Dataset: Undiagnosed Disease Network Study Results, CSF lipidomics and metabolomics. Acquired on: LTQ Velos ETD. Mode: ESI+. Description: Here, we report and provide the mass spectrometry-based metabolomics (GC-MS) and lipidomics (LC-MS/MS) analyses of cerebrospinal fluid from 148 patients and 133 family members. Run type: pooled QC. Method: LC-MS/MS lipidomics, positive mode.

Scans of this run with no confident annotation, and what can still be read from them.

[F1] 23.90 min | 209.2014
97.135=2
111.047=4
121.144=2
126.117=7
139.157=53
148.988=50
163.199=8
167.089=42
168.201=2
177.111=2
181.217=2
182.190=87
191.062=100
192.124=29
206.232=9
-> Composition C13H25N2+; not identified further. A better scan would help confirm this.

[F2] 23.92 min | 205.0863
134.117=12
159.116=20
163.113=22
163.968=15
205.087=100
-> Composition C12H13O3+; not identified further. A better scan would help confirm this.

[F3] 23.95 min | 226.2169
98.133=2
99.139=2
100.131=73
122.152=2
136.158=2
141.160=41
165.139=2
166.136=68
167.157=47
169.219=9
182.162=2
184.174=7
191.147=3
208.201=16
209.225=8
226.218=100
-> Tentative composition C14H28NO+. A better scan would help confirm this.

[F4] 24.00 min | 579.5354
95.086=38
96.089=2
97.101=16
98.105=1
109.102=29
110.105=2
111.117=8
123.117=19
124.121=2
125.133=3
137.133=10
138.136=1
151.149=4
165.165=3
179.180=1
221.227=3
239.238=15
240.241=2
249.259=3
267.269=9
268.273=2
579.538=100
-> Tentative composition C37H71O4+.
Peak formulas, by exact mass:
- 95.086 C7H11+
- 97.101 C7H13+
- 109.102 C8H13+
- 111.117 C8H15+
- 123.117 C9H15+
- 125.133 C9H17+
- 137.133 C10H17+
- 151.149 C11H19+
- 165.165 C12H21+
- 221.227 C16H29+
- 239.238 C16H31O+
- 249.259 C18H33+
- 267.269 C18H35O+
- 579.538 precursor

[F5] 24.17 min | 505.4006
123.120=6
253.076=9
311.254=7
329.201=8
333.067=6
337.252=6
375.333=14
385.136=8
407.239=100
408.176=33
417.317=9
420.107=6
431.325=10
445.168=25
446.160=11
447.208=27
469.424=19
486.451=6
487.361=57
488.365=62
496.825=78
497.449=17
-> Tentative composition C30H53N2O4+. A better scan would help confirm this.

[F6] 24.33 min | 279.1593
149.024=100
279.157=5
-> Ion C16H23O4+, likely [M+H]+ of C16H22O4; structure open. Class: Benzene and substituted derivatives.
Chance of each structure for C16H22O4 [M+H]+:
- Octyl hydrogen phthalate, CCCCCCCCOC(=O)c1ccccc1C(=O)O, p=0.26
- Dibutyl phthalate, CCCCOC(=O)c1ccccc1C(=O)OCCCC, p=0.07
- Diisobutyl phthalate, CC(C)COC(=O)c1ccccc1C(=O)OCC(C)C, p=0.07
- other, p=0.60
Peak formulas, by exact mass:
- 149.024 C8H5O3+
- 279.157 precursor

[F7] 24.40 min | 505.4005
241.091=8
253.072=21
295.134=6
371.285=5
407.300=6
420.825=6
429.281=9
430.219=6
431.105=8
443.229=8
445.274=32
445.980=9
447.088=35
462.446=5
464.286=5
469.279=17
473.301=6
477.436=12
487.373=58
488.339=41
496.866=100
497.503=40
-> Tentative composition C30H53N2O4+. A better scan would help confirm this.

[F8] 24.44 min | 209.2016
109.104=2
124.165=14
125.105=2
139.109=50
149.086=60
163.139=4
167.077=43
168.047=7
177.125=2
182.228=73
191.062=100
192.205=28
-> Composition C13H25N2+; not identified further. A better scan would help confirm this.

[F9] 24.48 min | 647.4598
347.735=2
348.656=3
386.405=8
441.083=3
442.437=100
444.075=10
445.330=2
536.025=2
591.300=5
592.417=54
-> Composition C42H64O3P+; not identified further. A better scan would help confirm this.

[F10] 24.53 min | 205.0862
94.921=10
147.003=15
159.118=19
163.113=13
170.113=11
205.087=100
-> Tentative composition C12H13O3+. A better scan would help confirm this.

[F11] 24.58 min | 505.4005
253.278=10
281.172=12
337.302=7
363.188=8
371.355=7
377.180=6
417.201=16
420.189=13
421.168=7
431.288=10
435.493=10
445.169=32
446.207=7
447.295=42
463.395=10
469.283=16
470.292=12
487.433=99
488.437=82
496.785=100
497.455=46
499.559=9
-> Tentative composition C30H53N2O4+. A better scan would help confirm this. Some main peaks are unassigned, so the spectrum may be mixed.

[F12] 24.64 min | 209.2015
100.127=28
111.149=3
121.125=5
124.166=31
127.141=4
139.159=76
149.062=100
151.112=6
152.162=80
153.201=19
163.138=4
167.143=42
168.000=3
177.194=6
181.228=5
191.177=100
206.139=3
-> Composition C13H25N2+; not identified further. A better scan would help confirm this.

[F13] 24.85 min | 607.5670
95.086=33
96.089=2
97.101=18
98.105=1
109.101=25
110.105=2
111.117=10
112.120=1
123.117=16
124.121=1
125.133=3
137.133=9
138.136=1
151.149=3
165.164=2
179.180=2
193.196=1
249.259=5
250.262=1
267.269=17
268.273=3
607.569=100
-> Composition C39H75O4+; not identified further.
Peak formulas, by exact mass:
- 95.086 C7H11+
- 97.101 C7H13+
- 109.101 C8H13+
- 111.117 C8H15+
- 123.117 C9H15+
- 125.133 C9H17+
- 137.133 C10H17+
- 151.149 C11H19+
- 165.164 C12H21+
- 179.180 C13H23+
- 249.259 C18H33+
- 267.269 C18H35O+
- 607.569 precursor

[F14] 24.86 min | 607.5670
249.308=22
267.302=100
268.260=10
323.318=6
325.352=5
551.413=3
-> Tentative composition C39H75O4+. A better scan would help confirm this.

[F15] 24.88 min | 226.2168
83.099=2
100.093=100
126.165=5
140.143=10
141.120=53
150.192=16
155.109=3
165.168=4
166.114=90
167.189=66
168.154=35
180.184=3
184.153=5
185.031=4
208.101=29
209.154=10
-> Tentative composition C14H28NO+. A better scan would help confirm this. Some main peaks are unassigned, so the spectrum may be mixed.

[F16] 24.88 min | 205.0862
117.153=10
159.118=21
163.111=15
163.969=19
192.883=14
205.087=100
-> Composition C12H13O3+; not identified further. A better scan would help confirm this.

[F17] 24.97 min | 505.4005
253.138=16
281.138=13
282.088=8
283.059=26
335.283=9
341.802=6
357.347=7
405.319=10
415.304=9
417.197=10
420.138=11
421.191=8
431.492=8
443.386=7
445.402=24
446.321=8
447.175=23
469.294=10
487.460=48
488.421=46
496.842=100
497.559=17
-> Tentative composition C30H53N2O4+. A better scan would help confirm this.

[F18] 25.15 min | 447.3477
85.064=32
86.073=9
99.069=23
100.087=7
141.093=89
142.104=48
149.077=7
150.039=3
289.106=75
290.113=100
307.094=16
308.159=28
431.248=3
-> Tentative composition C28H47O4+. Some main peaks are unassigned, so the spectrum may be mixed.

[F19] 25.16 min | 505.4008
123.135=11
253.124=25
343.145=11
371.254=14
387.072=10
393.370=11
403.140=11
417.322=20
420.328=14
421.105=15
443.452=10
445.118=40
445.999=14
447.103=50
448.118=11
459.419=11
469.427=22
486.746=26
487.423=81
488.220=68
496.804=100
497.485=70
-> Tentative composition C30H53N2O4+. A better scan would help confirm this.

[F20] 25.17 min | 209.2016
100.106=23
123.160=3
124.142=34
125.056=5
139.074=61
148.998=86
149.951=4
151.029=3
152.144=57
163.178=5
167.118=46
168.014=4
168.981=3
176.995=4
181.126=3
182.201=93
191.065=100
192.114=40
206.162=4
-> Composition C13H25N2+; not identified further. A better scan would help confirm this.

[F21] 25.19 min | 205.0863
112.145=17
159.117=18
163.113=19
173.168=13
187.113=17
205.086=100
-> Tentative composition C12H13O3+. A better scan would help confirm this.

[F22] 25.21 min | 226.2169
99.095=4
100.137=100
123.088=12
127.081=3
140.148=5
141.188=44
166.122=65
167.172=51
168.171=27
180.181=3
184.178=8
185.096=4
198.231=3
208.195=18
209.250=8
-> Tentative composition C14H28NO+. A better scan would help confirm this. Some main peaks are unassigned, so the spectrum may be mixed.
